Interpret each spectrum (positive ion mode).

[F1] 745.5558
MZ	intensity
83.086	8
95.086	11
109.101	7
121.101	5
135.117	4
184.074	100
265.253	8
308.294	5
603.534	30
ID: Best ion formula, uncertain: C41H79NO8P+. The selected precursor is its M+1 isotope peak. Confidence 0.68. Observed at 1020 s.

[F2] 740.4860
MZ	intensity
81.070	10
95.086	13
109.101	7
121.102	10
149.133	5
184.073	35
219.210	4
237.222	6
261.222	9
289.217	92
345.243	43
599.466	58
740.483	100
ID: Best ion formula, uncertain: C40H71NO9P+. Confidence 0.61. Observed at 1025 s.
Peak formulas, by exact mass: 81.070: C6H9+ | 95.086: C7H11+ | 109.101: C8H13+ | 121.102: C9H13+ | 149.133: C11H17+ | 184.073: C5H15NO4P+ | 219.210: C16H27+ | 237.222: C16H29O+ | 261.222: C18H29O+ | 289.217: C19H29O2+ | 345.243: C22H33O3+ | 740.483: C40H71NO9P+ precursor

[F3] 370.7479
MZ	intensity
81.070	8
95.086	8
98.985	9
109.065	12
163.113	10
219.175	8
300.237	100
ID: Low-mass fragments fit 163.113 C11H15O+, 109.065 C7H9O+, 95.086 C7H11+, 81.070 C6H9+. Observed at 1011 s.

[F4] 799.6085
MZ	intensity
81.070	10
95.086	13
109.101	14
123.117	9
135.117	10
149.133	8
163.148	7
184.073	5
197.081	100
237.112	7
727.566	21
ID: Low-mass fragments fit 163.148 C12H19+, 149.133 C11H17+, 135.117 C10H15+, 123.117 C9H15+, 109.101 C8H13+, 95.086 C7H11+, 81.070 C6H9+. Observed at 1039 s.

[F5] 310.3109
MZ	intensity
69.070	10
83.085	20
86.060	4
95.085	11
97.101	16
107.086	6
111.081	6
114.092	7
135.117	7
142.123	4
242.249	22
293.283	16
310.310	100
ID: Likely the lipid FA 20:1 amide (C20H39NO, [M+H]+). Confidence 0.81. Observed at 1043 s.
Peak formulas, by exact mass: 69.070: C5H9+ | 83.085: C6H11+ | 86.060: C4H8NO+ | 95.085: C7H11+ | 97.101: C7H13+ | 107.086: C8H11+ | 111.081: C7H11O+ | 114.092: C6H12NO+ | 135.117: C10H15+ | 142.123: C8H16NO+ | 242.249: C15H32NO+ (C5H8 lost) | 293.283: C20H37O+ (NH3 lost) | 310.310: C20H40NO+ precursor

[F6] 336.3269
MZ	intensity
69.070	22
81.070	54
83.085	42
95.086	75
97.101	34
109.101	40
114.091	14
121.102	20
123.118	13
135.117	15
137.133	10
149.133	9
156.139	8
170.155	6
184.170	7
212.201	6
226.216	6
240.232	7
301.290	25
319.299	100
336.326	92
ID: Likely formula C22H41NO ([M+H]+, ion C22H42NO+). Confidence 0.89. Observed at 1068 s.
Peak formulas, by exact mass: 69.070: C5H9+ | 81.070: C6H9+ | 83.085: C6H11+ | 95.086: C7H11+ | 97.101: C7H13+ | 109.101: C8H13+ | 114.091: C6H12NO+ | 121.102: C9H13+ | 123.118: C9H15+ | 135.117: C10H15+ | 137.133: C10H17+ | 149.133: C11H17+ | 156.139: C9H18NO+ | 184.170: C11H22NO+ | 212.201: C13H26NO+ | 226.216: C14H28NO+ | 240.232: C15H30NO+ (C7H12 lost) | 301.290: C22H37+ (H2O + NH3 lost) | 319.299: C22H39O+ (NH3 lost) | 336.326: C22H42NO+ precursor

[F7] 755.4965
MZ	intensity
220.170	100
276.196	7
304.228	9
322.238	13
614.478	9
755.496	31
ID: Candidate ion formulas, none certain: C40H72N2O9P+ 0.13. Observed at 1030 s.

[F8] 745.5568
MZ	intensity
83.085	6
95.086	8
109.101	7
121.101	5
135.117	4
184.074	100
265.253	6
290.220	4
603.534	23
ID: Best ion formula, uncertain: C41H79NO8P+. The selected precursor is its M+1 isotope peak. Confidence 0.67. Observed at 1017 s.

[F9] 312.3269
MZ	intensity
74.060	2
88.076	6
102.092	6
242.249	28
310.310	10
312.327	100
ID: [M+H]+ of C20H41NO; a weak lead is amylamine-C15:0, CCCCCCCCCCCCCCC(=O)NCCCCC or something close to it. Confidence 0.53. Observed at 1057 s.
Possible structures for C20H41NO [M+H]+ (probability): amylamine-C15:0, CCCCCCCCCCCCCCC(=O)NCCCCC, p=35% | not listed, p=65%
Peak formulas, by exact mass: 74.060: C3H8NO+ | 88.076: C4H10NO+ | 102.092: C5H12NO+ | 242.249: C15H32NO+ (C5H10 lost) | 312.327: C20H42NO+ precursor

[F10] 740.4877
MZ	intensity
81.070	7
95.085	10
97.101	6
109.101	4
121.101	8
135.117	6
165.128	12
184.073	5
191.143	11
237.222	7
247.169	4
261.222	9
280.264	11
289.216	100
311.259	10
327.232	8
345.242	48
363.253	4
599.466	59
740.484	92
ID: Best ion formula, uncertain: C40H71NO9P+. Confidence 0.61. Observed at 1009 s.
Peak formulas, by exact mass: 81.070: C6H9+ | 95.085: C7H11+ | 97.101: C7H13+ | 109.101: C8H13+ | 121.101: C9H13+ | 135.117: C10H15+ | 165.128: C11H17O+ | 184.073: C5H15NO4P+ | 191.143: C13H19O+ | 237.222: C16H29O+ | 247.169: C16H23O2+ | 261.222: C18H29O+ | 280.264: C18H34NO+ | 289.216: C19H29O2+ | 311.259: C19H35O3+ | 327.232: C22H31O2+ | 345.242: C22H33O3+ | 363.253: C22H35O4+ | 740.484: C40H71NO9P+ precursor

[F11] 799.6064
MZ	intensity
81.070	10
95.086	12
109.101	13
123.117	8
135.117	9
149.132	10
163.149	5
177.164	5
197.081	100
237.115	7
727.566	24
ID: Low-mass fragments fit 163.149 C12H19+, 149.132 C11H17+, 135.117 C10H15+, 123.117 C9H15+, 109.101 C8H13+, 95.086 C7H11+, 81.070 C6H9+. Observed at 1040 s.

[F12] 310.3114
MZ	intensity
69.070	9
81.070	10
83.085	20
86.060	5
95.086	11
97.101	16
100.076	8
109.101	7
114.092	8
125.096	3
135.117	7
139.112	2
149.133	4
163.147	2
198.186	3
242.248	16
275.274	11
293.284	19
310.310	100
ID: Likely formula C20H39NO ([M+H]+, ion C20H40NO+). Confidence 0.83. Observed at 1044 s.
Peak formulas, by exact mass: 69.070: C5H9+ | 81.070: C6H9+ | 83.085: C6H11+ | 86.060: C4H8NO+ | 95.086: C7H11+ | 97.101: C7H13+ | 100.076: C5H10NO+ | 109.101: C8H13+ | 114.092: C6H12NO+ | 125.096: C8H13O+ | 135.117: C10H15+ | 139.112: C9H15O+ | 149.133: C11H17+ | 198.186: C12H24NO+ | 242.248: C15H32NO+ (C5H8 lost) | 275.274: C20H35+ (H2O + NH3 lost) | 293.284: C20H37O+ (NH3 lost) | 310.310: C20H40NO+ precursor

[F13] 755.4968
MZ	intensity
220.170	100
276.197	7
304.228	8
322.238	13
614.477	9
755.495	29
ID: Candidate ion formulas, none certain: C40H72N2O9P+ 0.13. Observed at 1032 s.

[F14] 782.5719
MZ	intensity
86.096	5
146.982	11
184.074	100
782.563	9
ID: Likely formula C44H80NO8P ([M+H]+, ion C44H81NO8P+). Likely class: Glycerophospholipids. Confidence 0.82. Observed at 1017 s.
Peak formulas, by exact mass: 86.096: C5H12N+ | 184.074: C5H15NO4P+ | 782.563: C44H81NO8P+ precursor

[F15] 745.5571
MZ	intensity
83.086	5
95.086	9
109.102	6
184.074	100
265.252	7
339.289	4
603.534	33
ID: Best ion formula, uncertain: C41H79NO8P+. The selected precursor is its M+1 isotope peak. Confidence 0.82. Observed at 1018 s.

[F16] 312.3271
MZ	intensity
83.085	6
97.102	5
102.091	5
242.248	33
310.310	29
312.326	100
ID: [M+H]+ of C20H41NO; a weak lead is amylamine-C15:0, CCCCCCCCCCCCCCC(=O)NCCCCC or something close to it. Confidence 0.53. Observed at 1042 s.
Possible structures for C20H41NO [M+H]+ (probability): amylamine-C15:0, CCCCCCCCCCCCCCC(=O)NCCCCC, p=35% | not listed, p=65%
Peak formulas, by exact mass: 83.085: C6H11+ | 97.102: C7H13+ | 102.091: C5H12NO+ | 242.248: C15H32NO+ (C5H10 lost) | 312.326: C20H42NO+ precursor

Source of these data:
Organism or sample type: Vibrio
Instrument: impact II
Medium: agar
Extract: Wet
Strain: Cn-5-10
Dataset: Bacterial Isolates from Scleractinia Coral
